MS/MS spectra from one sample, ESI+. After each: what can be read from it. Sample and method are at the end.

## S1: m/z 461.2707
strong (>30%): 389.2500 [C20H37O7+] 461.2733
medium (5-30%): 390.2540
weak (<5%): 331.1975 332.2118 242.1581
-> C21H42NaO9+; most likely C21H42O9 as [M+Na]+. No structure assigned. A better scan would help confirm this. Confidence 0.73. Elutes at 4.6 min.
Ranked candidates for C21H42O9 [M+Na]+: CC(O)COC(C)COC(C)COC(C)COC(C)COC(C)COCCC(=O)O (0.17) | CC(O)COC(C)COC(C)COC(C)COC(C)COC(C)COC(C)C(=O)O (in silico) (0.08) | not listed (0.75)

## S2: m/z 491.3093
strong (>30%): 255.1680 [C13H23N2O3+] 473.2999 327.1932 [C21H27O3+] 130.0823 84.0756 183.1814 404.2292 [C27H32O3+•] 234.1430 128.1020 192.1358 [C12H18NO+] 128.0655 210.1429 304.1524 [C17H22NO4+]
medium (5-30%): 428.2726 [C26H38NO4+] 389.2041 [C21H29N2O5+] 474.3020 410.2713 [C22H38N2O5+•] 377.2432 [C26H33O2+]
-> C27H43N2O6+; most likely C27H42N2O6 as [M+H]+. No structure assigned. Confidence 0.71. Elutes at 5.1 min.

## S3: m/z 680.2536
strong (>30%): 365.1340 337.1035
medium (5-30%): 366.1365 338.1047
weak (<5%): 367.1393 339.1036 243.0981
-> Candidate ion formulas, none certain: C32H42NO15+ 0.32. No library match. Elutes at 5.3 min.

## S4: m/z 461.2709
strong (>30%): 389.2498 [C20H37O7+] 461.2703 [C21H42NaO9+ precursor]
medium (5-30%): 390.2518
weak (<5%): 391.2541
-> C21H42NaO9+; most likely C21H42O9 as [M+Na]+. No structure assigned. Confidence 0.78. Elutes at 4.7 min.
Ranked candidates for C21H42O9 [M+Na]+: CC(O)COC(C)COC(C)COC(C)COC(C)COC(C)COCCC(=O)O (0.24) | CC(O)COC(C)COC(C)COC(C)COC(C)COC(C)COC(C)C(=O)O (in silico) (0.11) | not listed (0.65)

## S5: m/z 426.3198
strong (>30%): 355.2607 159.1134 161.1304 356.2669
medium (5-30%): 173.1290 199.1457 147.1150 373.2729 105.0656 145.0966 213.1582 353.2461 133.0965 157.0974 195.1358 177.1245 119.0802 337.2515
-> C24H44NO5+; most likely C24H40O5 as [M+NH4]+. No structure assigned. Elutes at 5.2 min.

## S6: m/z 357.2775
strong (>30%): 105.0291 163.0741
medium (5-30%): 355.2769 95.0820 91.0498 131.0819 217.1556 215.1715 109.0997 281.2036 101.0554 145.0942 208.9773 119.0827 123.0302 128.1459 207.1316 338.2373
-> Composition C24H37O2+; not identified further. A better scan would help confirm this. Some main peaks are unassigned, so the spectrum may be mixed. Elutes at 6.2 min.

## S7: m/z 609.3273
strong (>30%): 180.0989
medium (5-30%): 303.1666 [C17H23N2O3+] 484.2412 365.1300 [C17H21N2O7+] 182.0789 [C9H12NO3+] 164.0677 124.0701 337.0991 [C15H17N2O7+] 317.1481
weak (<5%): 304.1725 181.0998 485.2880 482.2286 182.1008 338.1059 287.1430 358.1788 485.2465
-> C33H45N4O7+; most likely C33H44N4O7 as [M+H]+. No structure assigned. Confidence 0.83. Elutes at 4.8 min.
Ranked candidates for C33H44N4O7 [M+H]+: CCC1=C(C)C(Cc2[nH]c(Cc3[nH]c(CC4NC(=O)C(C)=C4CCO)c(C)c3CCC(=O)O)c(CCC(=O)O)c2C)NC1=O (0.30) | CC=C1C(=O)NC(Cc2[nH]c(Cc3[nH]c(=CC4NC(=O)C(C)C4CC)c(=CO)c3CCC(=O)O)c(CCC(=O)O)c2C)C1C (0.04) | CCC1C(=O)NC(Cc2[nH]c(Cc3[nH]c(C=C4NC(=O)C(C)C4CC)c(C)c3CCC(=O)O)c(CCC(=O)O)c2C)C1=CO (0.04) | not listed (0.62)

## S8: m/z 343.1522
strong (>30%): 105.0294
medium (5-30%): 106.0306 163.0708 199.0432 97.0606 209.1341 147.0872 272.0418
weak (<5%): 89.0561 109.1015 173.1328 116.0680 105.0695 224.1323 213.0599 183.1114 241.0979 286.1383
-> Composition C20H23O5+; not identified further. Some main peaks are unassigned, so the spectrum may be mixed. Elutes at 4.8 min.

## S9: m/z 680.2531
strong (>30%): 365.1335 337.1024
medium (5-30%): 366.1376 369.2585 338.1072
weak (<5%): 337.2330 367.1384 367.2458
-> Candidate ion formulas, none certain: C32H42NO15+ 0.32. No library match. Elutes at 5.9 min.

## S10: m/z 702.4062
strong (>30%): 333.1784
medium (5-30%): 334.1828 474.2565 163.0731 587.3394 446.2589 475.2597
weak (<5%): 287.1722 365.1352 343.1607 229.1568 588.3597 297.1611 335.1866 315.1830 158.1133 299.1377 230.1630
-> Formula: undetermined. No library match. Elutes at 6.0 min.

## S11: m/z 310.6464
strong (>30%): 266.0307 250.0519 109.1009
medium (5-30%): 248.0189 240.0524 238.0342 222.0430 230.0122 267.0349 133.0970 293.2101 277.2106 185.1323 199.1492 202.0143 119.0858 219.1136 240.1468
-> Low-mass fragments fit 109.1009 C8H13+. Formula: undetermined. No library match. Elutes at 6.4 min.

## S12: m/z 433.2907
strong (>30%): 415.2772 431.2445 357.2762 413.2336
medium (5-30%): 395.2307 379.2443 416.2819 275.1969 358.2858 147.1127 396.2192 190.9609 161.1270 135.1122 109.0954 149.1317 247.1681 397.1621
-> Losses from the precursor: H2O to 415.2772. Low-mass fragments fit 149.1317 C11H17+. Formula: undetermined. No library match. Elutes at 6.3 min.

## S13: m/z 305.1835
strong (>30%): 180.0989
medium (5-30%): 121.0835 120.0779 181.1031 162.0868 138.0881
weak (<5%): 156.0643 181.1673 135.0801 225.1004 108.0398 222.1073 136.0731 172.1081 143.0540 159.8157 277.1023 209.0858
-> Low-mass fragments fit 121.0835 C5H13O3+. Candidate ion formulas, none certain: C17H25N2O3+ 0.12. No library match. Elutes at 4.5 min.

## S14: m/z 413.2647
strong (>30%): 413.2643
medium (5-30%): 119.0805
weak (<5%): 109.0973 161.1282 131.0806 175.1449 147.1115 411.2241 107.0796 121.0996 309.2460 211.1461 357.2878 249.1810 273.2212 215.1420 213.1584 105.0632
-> Best ion formula, uncertain: C24H38NaO4+. Elutes at 5.9 min.

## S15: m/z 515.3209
strong (>30%): 259.1772 [C16H23N2O+] 287.1721 [C17H23N2O2+]
medium (5-30%): 112.1073 146.0931 260.1801 116.0671 288.1783
weak (<5%): 466.2546 131.0663 201.0701 231.1808 401.2531 512.2687 447.2815
-> C28H43N4O5+; most likely C28H42N4O5 as [M+H]+. No structure assigned. Confidence 0.83. Elutes at 5.1 min.

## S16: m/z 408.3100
strong (>30%): 309.2540 [C23H33+] 145.0973 355.2606 [C24H35O2+]
medium (5-30%): 337.2513 215.1764 [C16H23+] 199.1460 [C15H19+] 201.1606 [C15H21+] 310.2581 373.2673 [C24H37O3+] 356.2636 109.0955 149.1304 [C11H17+] 119.0838 [C9H11+] 227.1727 200.1477 107.0793 95.0825 261.1873
-> Tentatively 12-Ketolithocholic acid, CC(CCC(=O)O)C1CCC2C3CCC4CC(O)CCC4(C)C3CC(=O)C12C or a related isomer (C24H38O4, [M+NH4]+). A better scan would help confirm this. Confidence 0.52. Elutes at 6.0 min.
Ranked candidates for C24H38O4 [M+NH4]+: 12-Ketolithocholic acid, CC(CCC(=O)O)C1CCC2C3CCC4CC(O)CCC4(C)C3CC(=O)C12C (0.09) | 3a,7k-chenodeoxy-cholic-acid, CC(CCC(=O)O)C1CCC2C3C(=O)CC4CC(O)CCC4(C)C3CCC12C (0.07) | 7beta-Hydroxy-12-oxo-5beta-cholan-24-oic Acid, CC(CCC(=O)O)C1CCC2C3C(O)CC4CCCCC4(C)C3CC(=O)C12C (0.05) | not listed (0.79)

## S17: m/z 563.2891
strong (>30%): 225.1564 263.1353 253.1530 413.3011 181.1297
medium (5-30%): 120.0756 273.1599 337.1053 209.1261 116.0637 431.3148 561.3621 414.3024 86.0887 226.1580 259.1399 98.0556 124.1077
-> Formula: undetermined. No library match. Elutes at 4.9 min.

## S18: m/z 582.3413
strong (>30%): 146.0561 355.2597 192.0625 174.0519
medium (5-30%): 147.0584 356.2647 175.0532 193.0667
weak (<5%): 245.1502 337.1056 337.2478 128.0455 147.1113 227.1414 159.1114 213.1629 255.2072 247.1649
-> Formula: undetermined. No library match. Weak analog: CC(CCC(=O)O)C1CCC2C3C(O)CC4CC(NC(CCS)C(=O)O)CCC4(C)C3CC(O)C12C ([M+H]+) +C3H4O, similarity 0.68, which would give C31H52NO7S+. Elutes at 6.4 min.

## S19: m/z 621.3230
strong (>30%): 230.0398 [C9H10O7+•] 621.3177 [C31H50NaO11+ precursor]
medium (5-30%): 413.2601 [C24H38NaO4+] 365.1343 337.1081 414.2682 [C24H39NaO4+•] 366.1325 231.0436 619.3720 283.0169 431.2709 [C24H40NaO5+] 415.2706 307.2195 [C17H32NaO3+]
weak (<5%): 280.1556 309.1596 203.0732 610.2071 306.1994
-> Best ion formula, uncertain: C31H50NaO11+. Confidence 0.53. Elutes at 6.1 min.

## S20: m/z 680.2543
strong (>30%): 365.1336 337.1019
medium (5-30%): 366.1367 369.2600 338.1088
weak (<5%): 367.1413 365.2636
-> Candidate ion formulas, none certain: C32H42NO15+ 0.28. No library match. Elutes at 5.8 min.

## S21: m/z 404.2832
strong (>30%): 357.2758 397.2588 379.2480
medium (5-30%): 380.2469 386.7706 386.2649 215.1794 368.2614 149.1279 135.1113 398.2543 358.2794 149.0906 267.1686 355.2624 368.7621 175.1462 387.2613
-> Formula: undetermined. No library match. Elutes at 6.3 min.

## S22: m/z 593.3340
strong (>30%): 180.0960 [C5H14N3O4+] 365.1332 [C22H21O5+] 303.1679 [C17H23N2O3+]
medium (5-30%): 343.1641 337.1082 [C14H17N4O6+] 591.3067 153.0859 [C4H13N2O4+] 366.1346 139.1091 468.2432 [C26H34N3O5+] 259.1751 339.1041 [C17H15N4O4+] 315.1535 347.1571 [C18H23N2O5+] 337.0255 196.0568 497.0896 220.9863
-> C33H45N4O6+; most likely C33H44N4O6 as [M+H]+. No structure assigned. Likely class: Tetrapyrroles and derivatives. Confidence 0.88. Elutes at 5.6 min.
Ranked candidates for C33H44N4O6 [M+H]+: Urobilinogen, CCC1=C(C)C(Cc2[nH]c(Cc3[nH]c(CC4NC(=O)C(C)=C4CC)c(C)c3CCC(=O)O)c(CCC(=O)O)c2C)NC1=O (0.46) | CCC1=C(C)C(Cc2[nH]c(Cc3[nH]c(CC4NC(=O)C(CC)=C4C)c(C)c3CCC(=O)O)c(CCC(=O)O)c2C)NC1=O (0.03) | not listed (0.51)

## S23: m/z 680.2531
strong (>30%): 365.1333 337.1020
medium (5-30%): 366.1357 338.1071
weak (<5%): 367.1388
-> Candidate ion formulas, none certain: C32H42NO15+ 0.32. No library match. Elutes at 4.8 min.

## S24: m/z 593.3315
strong (>30%): 344.1703 [C22H22N3O+] 343.1627 [C19H23N2O4+]
medium (5-30%): 593.3311 [C33H45N4O6+ precursor] 345.1749 468.2466 469.2527 [C28H37O6+] 470.2597 [C26H36N3O5+]
weak (<5%): 346.1782
-> C33H45N4O6+; most likely C33H44N4O6 as [M+H]+. No structure assigned. Likely class: Tetrapyrroles and derivatives. Confidence 0.73. Elutes at 4.4 min.
Ranked candidates for C33H44N4O6 [M+H]+: CCC1=C(C)C(Cc2[nH]c(C=C3N=C(CC4NC(=O)C(C)C4CC)C(C)=C3CCC(=O)O)c(CCC(=O)O)c2C)NC1=O (in silico) (0.16) | not listed (0.84)

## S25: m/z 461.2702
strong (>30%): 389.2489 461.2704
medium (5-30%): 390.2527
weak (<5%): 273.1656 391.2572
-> C21H42NaO9+; most likely C21H42O9 as [M+Na]+. No structure assigned. Confidence 0.78. Elutes at 4.7 min.
Ranked candidates for C21H42O9 [M+Na]+: CC(O)COC(C)COC(C)COC(C)COC(C)COC(C)COCCC(=O)O (0.24) | CC(O)COC(C)COC(C)COC(C)COC(C)COC(C)COC(C)C(=O)O (in silico) (0.11) | not listed (0.65)

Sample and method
Species: Mus musculus
MS platform: maXis
Sample: material: feces; strain: C57BL/6NHsd
Data set: Letrozole Treated Mice Fecal Metabolome
